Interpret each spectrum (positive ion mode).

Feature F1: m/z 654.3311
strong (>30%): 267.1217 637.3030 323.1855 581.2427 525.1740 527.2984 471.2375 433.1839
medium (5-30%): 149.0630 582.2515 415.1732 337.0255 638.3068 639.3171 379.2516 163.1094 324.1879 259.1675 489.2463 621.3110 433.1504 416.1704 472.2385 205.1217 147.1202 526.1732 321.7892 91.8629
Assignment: Tentative composition C33H54NO8P2+. The call may need more than this one scan. (p = 0.64). Retention time: 8.6 min.
Candidates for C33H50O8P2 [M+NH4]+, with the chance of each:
  CC(C)(C)c1ccc(OP2(=O)OCC3(CO2)COP(=O)(Oc2ccc(C(C)(C)C)cc2C(C)(C)C)OC3)c(C(C)(C)C)c1 (30%)
  other (70%)
Peak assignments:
  205.1217 C13H17O2+
  259.1675 C17H23O2+
  267.1217 C14H19O5+
  323.1855 C18H27O5+
  379.2516 C19H41O3P2+
  526.1732 C24H34NO8P2+
  581.2427 C29H43O8P2+ (C4H11N lost)
  582.2515 C29H44O8P2+•
  637.3030 C33H51O8P2+ (NH3 lost)

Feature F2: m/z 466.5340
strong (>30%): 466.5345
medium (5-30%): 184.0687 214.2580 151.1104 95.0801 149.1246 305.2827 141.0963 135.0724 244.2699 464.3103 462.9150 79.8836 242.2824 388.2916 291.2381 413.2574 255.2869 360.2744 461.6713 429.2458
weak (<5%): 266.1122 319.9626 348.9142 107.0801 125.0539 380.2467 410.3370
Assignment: Tentative composition C32H68N+. A better scan would help confirm this. Retention time: 8.9 min.

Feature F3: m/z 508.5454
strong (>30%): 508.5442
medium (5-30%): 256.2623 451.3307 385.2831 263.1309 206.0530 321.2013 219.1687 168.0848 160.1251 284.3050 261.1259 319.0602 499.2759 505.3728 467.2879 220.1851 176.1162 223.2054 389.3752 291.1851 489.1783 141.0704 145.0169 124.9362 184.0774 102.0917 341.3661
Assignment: Tentative composition C34H70NO+. Retention time: 8.4 min.

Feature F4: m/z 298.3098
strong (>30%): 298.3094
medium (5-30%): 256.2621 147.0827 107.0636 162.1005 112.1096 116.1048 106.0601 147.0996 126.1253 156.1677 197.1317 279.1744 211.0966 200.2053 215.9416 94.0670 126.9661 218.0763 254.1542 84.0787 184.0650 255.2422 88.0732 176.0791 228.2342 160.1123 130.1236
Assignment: Tentative composition C19H40NO+. Much of the strong signal is not assigned to this ion. Retention time: 9.4 min.

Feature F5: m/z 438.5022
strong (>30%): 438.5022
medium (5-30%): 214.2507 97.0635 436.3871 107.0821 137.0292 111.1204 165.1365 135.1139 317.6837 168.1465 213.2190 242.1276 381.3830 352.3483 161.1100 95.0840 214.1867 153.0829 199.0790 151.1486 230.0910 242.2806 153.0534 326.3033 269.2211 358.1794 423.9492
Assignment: Tentative composition C30H64N+. Retention time: 9.4 min.

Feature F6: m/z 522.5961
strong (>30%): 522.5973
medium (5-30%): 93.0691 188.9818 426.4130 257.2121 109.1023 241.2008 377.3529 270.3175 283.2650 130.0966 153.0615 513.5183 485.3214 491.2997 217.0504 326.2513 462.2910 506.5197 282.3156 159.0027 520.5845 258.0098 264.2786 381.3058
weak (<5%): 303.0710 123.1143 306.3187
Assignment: Tentative composition C36H76N+. Retention time: 8.8 min.

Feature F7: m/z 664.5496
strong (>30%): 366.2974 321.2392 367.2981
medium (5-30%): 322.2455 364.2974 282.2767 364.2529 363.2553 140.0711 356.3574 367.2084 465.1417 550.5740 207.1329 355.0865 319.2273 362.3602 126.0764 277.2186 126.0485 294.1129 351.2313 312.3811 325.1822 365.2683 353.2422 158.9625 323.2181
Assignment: Tentative composition C40H74NO6+. A better scan would help confirm this. Retention time: 7.8 min.

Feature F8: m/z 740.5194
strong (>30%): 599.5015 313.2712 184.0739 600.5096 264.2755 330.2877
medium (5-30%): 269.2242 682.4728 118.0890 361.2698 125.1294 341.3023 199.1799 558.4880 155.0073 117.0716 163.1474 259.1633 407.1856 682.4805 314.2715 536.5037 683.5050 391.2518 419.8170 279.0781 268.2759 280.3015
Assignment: Composition C41H75NO8P+; not identified further. A better scan would help confirm this. Retention time: 8.1 min.

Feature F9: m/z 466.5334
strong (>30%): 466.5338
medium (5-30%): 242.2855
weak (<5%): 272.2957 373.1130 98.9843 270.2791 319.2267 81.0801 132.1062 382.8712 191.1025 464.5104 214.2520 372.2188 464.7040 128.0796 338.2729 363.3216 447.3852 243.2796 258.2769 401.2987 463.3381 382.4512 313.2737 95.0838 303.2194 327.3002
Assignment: Tentative composition C32H68N+. Retention time: 9.4 min.

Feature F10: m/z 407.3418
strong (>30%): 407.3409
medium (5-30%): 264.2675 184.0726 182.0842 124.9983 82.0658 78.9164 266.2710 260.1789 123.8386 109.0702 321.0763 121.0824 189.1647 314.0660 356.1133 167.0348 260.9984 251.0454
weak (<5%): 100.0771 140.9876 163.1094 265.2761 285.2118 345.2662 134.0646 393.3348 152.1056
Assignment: Small ions: 82.0658 C5H8N+. Retention time: 8.8 min.

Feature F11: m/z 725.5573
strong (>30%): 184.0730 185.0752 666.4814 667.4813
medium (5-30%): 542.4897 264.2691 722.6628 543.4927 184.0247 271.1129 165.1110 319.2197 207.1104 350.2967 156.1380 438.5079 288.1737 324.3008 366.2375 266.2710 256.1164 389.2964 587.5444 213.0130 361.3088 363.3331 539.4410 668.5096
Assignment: A weak lead: SM 36:3;O3, C41H79N2O7P, [M+H-H2O]+. (p = 0.57). Retention time: 9.6 min.
Peak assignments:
  156.1380 C9H18NO+
  264.2691 C18H34N+
  271.1129 C20H15O+
  361.3088 C24H41O2+
  366.2375 C17H37NO5P+
  666.4814 C38H69NO6P+ (C3H9N lost)
  667.4813 C37H68N2O6P+ (C4H10 lost)
  668.5096 C39H73O6P+•

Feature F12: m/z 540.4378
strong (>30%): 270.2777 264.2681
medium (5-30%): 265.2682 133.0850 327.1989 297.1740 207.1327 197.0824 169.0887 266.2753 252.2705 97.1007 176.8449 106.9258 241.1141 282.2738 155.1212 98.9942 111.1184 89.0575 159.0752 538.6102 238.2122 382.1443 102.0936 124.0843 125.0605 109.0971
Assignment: Small ions: 125.0605 C7H9O2+, 97.1007 C7H13+. Retention time: 8.3 min.

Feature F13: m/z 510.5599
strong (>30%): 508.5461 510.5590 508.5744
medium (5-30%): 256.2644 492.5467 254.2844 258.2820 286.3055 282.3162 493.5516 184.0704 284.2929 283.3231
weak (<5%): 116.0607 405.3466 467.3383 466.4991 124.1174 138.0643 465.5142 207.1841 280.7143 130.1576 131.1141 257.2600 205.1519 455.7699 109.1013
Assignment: Composition C34H72NO+; not identified further. A better scan would help confirm this. Retention time: 9.7 min.

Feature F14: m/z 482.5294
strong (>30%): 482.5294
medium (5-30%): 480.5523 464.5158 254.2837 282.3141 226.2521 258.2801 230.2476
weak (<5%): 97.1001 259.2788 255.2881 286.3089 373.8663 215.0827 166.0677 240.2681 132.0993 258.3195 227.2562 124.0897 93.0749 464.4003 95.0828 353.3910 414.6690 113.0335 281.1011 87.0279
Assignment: C32H68NO+; most likely C32H67NO as [M+H]+. No structure assigned. (p = 0.81). Retention time: 9.5 min.
Candidates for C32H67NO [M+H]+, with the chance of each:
  N-hexadecylhexadecan-1-amine oxide, CCCCCCCCCCCCCCCC[NH+]([O-])CCCCCCCCCCCCCCCC (26%)
  CCCCCCCCCCCCCCCCCC[NH+]([O-])CCCCCCCCCCCCCC (in silico) (5%)
  other (69%)
Peak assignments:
  97.1001 C7H13+
  226.2521 C15H32N+
  230.2476 C14H32NO+
  240.2681 C16H34N+
  254.2837 C17H36N+
  258.2801 C16H36NO+
  282.3141 C19H40N+
  286.3089 C18H40NO+
  464.5158 C32H66N+ (H2O lost)
  482.5294 precursor

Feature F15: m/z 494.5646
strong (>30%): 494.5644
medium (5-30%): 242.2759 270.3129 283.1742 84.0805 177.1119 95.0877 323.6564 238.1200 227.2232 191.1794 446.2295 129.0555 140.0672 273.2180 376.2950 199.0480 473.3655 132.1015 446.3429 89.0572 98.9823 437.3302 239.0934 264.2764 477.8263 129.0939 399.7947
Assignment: Tentative composition C34H72N+. A better scan would help confirm this. Retention time: 8.1 min.

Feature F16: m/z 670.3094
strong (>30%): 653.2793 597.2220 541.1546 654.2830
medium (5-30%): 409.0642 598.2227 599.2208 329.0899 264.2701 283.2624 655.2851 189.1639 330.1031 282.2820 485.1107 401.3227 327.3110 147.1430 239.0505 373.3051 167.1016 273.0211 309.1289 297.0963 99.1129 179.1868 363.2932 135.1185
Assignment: Neutral losses: NH3 to 653.2793. Formula candidates: C36H43F3N3O6+ 0.11; C36H45N3NaO8+ 0.11. Retention time: 9.4 min.

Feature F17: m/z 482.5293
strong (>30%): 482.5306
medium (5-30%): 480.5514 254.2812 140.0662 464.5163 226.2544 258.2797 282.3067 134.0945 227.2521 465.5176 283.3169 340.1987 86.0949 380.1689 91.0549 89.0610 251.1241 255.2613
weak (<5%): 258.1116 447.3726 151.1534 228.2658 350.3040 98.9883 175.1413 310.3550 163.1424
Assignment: Composition C32H68NO+; not identified further. A better scan would help confirm this. Retention time: 9.1 min.

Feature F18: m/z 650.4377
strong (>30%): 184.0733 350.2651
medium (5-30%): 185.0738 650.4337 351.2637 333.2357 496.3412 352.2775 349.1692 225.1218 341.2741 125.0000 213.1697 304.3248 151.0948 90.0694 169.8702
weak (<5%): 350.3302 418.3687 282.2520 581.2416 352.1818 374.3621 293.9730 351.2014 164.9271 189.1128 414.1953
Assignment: Probably PC 25:1;O, C33H64NO9P, as [M+H]+. (p = 0.74). Retention time: 7.8 min.
Peak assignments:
  125.0000 C2H6O4P+
  189.1128 C9H17O4+
  351.2637 C18H40O4P+
  374.3621 C22H48NO3+
  418.3687 C27H48NO2+
  496.3412 C24H51NO7P+
  650.4337 precursor

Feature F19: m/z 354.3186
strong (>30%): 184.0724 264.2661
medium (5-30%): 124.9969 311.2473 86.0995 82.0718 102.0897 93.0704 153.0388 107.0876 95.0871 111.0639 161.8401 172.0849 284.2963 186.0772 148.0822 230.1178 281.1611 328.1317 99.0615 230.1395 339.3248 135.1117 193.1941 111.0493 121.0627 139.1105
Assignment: Small ions: 135.1117 C5H15N2O2+, 93.0704 C7H9+. Retention time: 9.5 min.

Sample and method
Organism listed for the study: Pseudomonas aeruginosa group
MS platform: maXis
Setting: pH 8.5
Material: sputum culture in artificial CF medium
Title: WinCF pH Experiments
Repository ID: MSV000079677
